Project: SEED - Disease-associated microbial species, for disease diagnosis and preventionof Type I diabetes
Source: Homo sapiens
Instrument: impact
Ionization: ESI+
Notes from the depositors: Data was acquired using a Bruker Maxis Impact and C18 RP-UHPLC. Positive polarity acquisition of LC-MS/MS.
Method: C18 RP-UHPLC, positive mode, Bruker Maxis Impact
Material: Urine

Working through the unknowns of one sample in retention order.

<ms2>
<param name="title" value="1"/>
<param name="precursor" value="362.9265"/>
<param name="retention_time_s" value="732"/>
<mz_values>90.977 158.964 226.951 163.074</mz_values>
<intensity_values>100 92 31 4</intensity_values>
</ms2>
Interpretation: Reads as inorganic or metal-containing ion. (p = 0.80)

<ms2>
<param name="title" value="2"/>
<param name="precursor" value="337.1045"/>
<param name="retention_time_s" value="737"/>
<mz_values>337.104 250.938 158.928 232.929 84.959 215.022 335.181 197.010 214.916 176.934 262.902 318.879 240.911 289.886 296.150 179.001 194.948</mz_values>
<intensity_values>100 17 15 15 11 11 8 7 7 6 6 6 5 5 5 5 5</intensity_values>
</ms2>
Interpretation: Tentative composition C18H18NaO5+. Another ion of the same compound would help confirm this.

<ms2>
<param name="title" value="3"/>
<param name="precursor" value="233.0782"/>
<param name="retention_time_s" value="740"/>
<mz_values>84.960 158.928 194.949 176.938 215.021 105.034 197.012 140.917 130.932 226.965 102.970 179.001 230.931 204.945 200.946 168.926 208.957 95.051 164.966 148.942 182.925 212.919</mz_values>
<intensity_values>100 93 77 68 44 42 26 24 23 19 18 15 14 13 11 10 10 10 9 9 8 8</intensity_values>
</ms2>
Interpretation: Reads as inorganic or metal-containing ion. (p = 0.80)

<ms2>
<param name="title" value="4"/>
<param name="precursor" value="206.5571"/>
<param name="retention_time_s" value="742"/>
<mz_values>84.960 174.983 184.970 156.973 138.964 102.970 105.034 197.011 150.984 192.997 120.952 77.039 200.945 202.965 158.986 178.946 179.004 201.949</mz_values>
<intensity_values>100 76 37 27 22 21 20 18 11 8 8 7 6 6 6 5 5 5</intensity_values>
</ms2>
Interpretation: Reads as inorganic or metal-containing ion. (p = 0.80)

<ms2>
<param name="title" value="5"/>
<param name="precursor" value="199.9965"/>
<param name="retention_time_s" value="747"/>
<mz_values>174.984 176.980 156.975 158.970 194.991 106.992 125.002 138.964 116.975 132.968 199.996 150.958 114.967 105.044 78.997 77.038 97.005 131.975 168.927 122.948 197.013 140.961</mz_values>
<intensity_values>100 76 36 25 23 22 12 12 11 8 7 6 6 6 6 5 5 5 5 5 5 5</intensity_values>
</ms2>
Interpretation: Reads as inorganic or metal-containing ion. (p = 0.80)

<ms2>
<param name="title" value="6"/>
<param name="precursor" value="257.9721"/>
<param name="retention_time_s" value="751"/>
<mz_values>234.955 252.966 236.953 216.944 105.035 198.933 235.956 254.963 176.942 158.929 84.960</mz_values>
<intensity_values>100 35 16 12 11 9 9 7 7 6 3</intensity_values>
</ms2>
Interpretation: Reads as inorganic or metal-containing ion. (p = 0.80)

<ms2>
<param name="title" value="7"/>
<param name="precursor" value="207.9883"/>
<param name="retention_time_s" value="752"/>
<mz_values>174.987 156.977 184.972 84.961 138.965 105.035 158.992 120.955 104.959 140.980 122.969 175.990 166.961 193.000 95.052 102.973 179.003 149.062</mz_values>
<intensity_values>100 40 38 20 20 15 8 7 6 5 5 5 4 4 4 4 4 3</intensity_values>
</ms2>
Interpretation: Reads as inorganic or metal-containing ion. (p = 0.80)
